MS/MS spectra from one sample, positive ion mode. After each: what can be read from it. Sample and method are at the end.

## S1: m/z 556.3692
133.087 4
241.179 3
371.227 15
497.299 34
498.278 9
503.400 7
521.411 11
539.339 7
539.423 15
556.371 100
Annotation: Mass differences fit C3H9N to 497.299. Small ions: 133.087 C6H13O3+. Retention 135 s.

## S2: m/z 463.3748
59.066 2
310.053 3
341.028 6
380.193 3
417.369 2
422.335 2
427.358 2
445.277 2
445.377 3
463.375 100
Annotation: Mass differences fit CH2O2 to 417.369. Retention 134 s.

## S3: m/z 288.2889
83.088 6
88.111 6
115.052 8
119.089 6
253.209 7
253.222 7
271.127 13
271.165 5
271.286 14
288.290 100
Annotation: Best ion formula, uncertain: C17H38NO2+. Retention 159 s.

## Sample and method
Run type: pooled QC
Method: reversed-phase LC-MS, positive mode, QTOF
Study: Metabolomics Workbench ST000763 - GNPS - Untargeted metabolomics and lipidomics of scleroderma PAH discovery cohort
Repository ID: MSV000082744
